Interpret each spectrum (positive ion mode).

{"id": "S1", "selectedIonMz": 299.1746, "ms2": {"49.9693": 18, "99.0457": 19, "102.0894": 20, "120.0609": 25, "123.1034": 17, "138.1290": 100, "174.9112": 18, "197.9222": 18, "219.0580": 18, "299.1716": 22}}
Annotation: Ion formula C18H23N2O2+; adduct and structure open. This scan alone may not settle the call. Some main peaks are unassigned, so the spectrum may be mixed. It comes off at 3.2 min.

{"id": "S2", "selectedIonMz": 180.1760, "ms2": {"91.0548": [16, "C7H7+ loss of C5H15N"], "92.0589": 5, "98.9861": 5, "105.0699": 20, "107.0863": [100, "C8H11+ loss of C4H11N"], "108.0897": 11, "121.1039": 17, "135.1179": [7, "C10H15+ loss of C2H7N"], "163.1490": [57, "C12H19+ loss of NH3"], "164.1518": 10}}
Annotation: Tentative composition C12H22N+. This scan alone may not settle the call. It comes off at 3.5 min.

{"id": "S3", "selectedIonMz": 163.1497, "ms2": {"91.0541": [41, "C7H7+ loss of C5H12"], "92.0606": 15, "93.0734": 32, "101.1104": 18, "103.0521": 22, "105.0710": [75, "C8H9+ loss of C4H10"], "107.0860": [100, "C8H11+ loss of C4H8"], "108.0895": 16, "109.0994": [16, "C8H13+ loss of C4H6"], "114.0437": 16}}
Annotation: Tentative composition C12H19+. It comes off at 3.6 min.

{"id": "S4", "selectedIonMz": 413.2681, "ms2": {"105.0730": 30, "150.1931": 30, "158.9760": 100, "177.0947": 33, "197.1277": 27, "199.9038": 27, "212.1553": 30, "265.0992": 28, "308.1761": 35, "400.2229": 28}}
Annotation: Tentative composition C24H38NaO4+. Another ion of the same compound would help confirm this. Some main peaks are unassigned, so the spectrum may be mixed. It comes off at 4.9 min.

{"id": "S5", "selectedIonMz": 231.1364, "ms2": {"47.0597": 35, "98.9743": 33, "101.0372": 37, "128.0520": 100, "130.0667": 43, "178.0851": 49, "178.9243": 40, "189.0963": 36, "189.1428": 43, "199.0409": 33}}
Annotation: Tentative composition C13H20NaO2+. Another ion of the same compound would help confirm this. Some main peaks are unassigned, so the spectrum may be mixed. It comes off at 5.8 min.

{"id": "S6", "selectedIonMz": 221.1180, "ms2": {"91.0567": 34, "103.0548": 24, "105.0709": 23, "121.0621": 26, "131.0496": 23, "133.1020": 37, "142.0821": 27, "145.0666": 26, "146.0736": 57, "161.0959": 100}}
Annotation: Ion formula C13H17O3+; adduct and structure open. Some main peaks are unassigned, so the spectrum may be mixed. It comes off at 6.0 min.

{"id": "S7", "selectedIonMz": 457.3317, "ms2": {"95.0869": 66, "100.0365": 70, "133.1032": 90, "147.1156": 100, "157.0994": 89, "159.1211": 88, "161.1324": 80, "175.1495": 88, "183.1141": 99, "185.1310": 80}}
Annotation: Tentative composition C29H45O4+. Some main peaks are unassigned, so the spectrum may be mixed. It comes off at 6.3 min.

{"id": "S8", "selectedIonMz": 680.4748, "ms2": {"147.1162": [29, "C11H15+"], "327.0785": 31, "439.2049": [43, "C26H32O4P+"], "495.2675": [67, "C30H40O4P+"], "496.2709": 42, "551.3296": [100, "C34H48O4P+"], "552.3223": [44, "C33H47NO4P+"], "553.3192": 29, "607.3914": [50, "C38H56O4P+ loss of C4H11N"], "608.4064": 36}}
Annotation: Tentative composition C42H67NO4P+. This scan alone may not settle the call. It comes off at 7.5 min.

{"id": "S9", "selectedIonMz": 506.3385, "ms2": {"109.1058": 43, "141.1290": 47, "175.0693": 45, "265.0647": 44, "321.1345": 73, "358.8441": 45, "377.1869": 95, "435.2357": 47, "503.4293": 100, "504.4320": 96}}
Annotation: Tentative composition C29H49NO4P+. This scan alone may not settle the call. Some main peaks are unassigned, so the spectrum may be mixed. It comes off at 8.1 min.

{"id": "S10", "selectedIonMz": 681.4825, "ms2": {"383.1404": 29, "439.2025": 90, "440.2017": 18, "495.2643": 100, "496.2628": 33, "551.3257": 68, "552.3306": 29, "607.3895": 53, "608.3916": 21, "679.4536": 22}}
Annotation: Tentative composition C42H67NO4P+. What was isolated is the M+1 isotope of that ion. It comes off at 8.2 min.

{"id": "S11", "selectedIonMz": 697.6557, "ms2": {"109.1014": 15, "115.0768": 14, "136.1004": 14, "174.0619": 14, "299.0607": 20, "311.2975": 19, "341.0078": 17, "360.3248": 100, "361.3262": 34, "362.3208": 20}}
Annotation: Tentative composition C44H86N2NaO2+. This scan alone may not settle the call. It comes off at 8.2 min.

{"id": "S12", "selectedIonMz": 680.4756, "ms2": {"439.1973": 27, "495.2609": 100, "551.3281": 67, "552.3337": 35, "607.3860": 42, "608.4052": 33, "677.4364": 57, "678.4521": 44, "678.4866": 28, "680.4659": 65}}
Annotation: Tentative composition C42H67NO4P+. This scan alone may not settle the call. It comes off at 8.3 min.

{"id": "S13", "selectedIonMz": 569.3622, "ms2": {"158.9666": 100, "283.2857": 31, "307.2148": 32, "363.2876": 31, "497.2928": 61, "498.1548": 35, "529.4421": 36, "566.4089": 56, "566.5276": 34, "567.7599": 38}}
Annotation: Tentative composition C30H58KO5S+. Another ion of the same compound would help confirm this. It comes off at 9.1 min.

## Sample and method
Acquired on: maXis
Preparation in this study: Stock compounds (10 mM DMSO) pooled per row into methanol, diluted to 10 µM; Kinetex C18 column, 7 min water-acetonitrile gradient with 0.1% formic acid; Bruker maXis qTOF, positive ESI, data-dependent MS/MS.
Extract: methanol
Run type: standard
Dose: 10 µM
Dataset: NIH Pharmacologically Active Library
